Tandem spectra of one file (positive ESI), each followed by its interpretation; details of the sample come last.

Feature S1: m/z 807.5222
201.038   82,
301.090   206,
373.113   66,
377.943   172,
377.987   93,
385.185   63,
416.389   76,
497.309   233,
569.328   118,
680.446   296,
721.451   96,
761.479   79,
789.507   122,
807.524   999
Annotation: No formula scored well. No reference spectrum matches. Elutes at 423 s.

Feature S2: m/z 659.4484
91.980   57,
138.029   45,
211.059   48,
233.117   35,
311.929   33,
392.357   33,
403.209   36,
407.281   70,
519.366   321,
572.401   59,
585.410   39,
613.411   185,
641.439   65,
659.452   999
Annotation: Losses from the precursor: H2O to 641.439, C2H6O to 613.411. No formula scored well. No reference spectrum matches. Elutes at 419 s.

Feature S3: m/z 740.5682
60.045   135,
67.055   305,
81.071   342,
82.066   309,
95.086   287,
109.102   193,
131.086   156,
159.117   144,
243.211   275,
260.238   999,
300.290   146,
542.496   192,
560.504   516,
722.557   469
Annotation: A weak lead: HexCer 36:3;O3, C42H77NO9, [M+H]+. Confidence 0.69. Elutes at 423 s.
Peaks: 60.045 = C2H6NO+; 67.055 = C5H7+; 81.071 = C6H9+; 82.066 = C5H8N+; 95.086 = C7H11+; 109.102 = C8H13+; 131.086 = C10H11+; 159.117 = C12H15+; 243.211 = C18H27+; 260.238 = C18H30N+; 300.290 = C18H38NO2+; 542.496 = C36H64NO2+; 560.504 = C36H66NO3+; 722.557 = C42H76NO8+ (loss of H2O)

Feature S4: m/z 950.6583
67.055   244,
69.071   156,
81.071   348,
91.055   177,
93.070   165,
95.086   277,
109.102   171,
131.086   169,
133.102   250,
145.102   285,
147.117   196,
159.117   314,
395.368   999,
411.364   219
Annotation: Small ions: 159.117 C12H15+, 147.117 C11H15+, 145.102 C11H13+, 131.086 C10H11+, 109.102 C8H13+, 95.086 C7H11+, 93.070 C7H9+, 91.055 C7H7+, 81.071 C6H9+, 69.071 C5H9+, 67.055 C5H7+. No formula scored well. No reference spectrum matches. Elutes at 427 s.

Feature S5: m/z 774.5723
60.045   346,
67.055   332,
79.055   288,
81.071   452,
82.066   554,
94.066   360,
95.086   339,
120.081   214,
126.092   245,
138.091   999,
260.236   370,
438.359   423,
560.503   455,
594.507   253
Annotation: Small ions: 120.081 C8H10N+, 95.086 C7H11+, 94.066 C6H8N+, 82.066 C5H8N+, 81.071 C6H9+, 79.055 C6H7+, 67.055 C5H7+, 60.045 C2H6NO+. No formula scored well. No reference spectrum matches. Elutes at 422 s.

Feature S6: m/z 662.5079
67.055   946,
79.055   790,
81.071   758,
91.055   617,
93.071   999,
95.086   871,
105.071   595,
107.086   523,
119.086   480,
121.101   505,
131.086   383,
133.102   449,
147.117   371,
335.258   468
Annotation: Small ions: 147.117 C11H15+, 131.086 C10H11+, 119.086 C9H11+, 107.086 C8H11+, 105.071 C8H9+, 95.086 C7H11+, 93.071 C7H9+, 91.055 C7H7+, 81.071 C6H9+, 79.055 C6H7+, 67.055 C5H7+. No formula scored well. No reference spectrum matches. Elutes at 420 s.

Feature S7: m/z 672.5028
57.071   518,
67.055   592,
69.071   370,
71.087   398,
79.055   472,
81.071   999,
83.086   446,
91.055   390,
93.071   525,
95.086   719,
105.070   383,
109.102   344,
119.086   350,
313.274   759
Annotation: Best ion formula, uncertain: C37H70NO9+. Confidence 0.68. Elutes at 416 s.
Peaks: 57.071 = C4H9+; 67.055 = C5H7+; 69.071 = C5H9+; 71.087 = C5H11+; 79.055 = C6H7+; 81.071 = C6H9+; 83.086 = C6H11+; 91.055 = C7H7+; 93.071 = C7H9+; 95.086 = C7H11+; 105.070 = C8H9+; 109.102 = C8H13+; 119.086 = C9H11+; 313.274 = C19H37O3+

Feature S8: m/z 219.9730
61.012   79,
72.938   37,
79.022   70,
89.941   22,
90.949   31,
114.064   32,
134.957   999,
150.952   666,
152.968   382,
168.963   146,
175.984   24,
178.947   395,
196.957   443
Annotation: Likely inorganic or metal-containing ion. Confidence 0.80. Elutes at 411 s.

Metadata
Sample origin: Jatropha mahafalensis
Acquired on: Q Exactive
Study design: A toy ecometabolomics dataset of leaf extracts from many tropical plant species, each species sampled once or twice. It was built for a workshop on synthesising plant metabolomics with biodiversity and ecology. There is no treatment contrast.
Extract: ethyl acetate (100%)
Material: leaves
Method: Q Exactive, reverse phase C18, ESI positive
Title: sdiv ecometabolomics toydataset
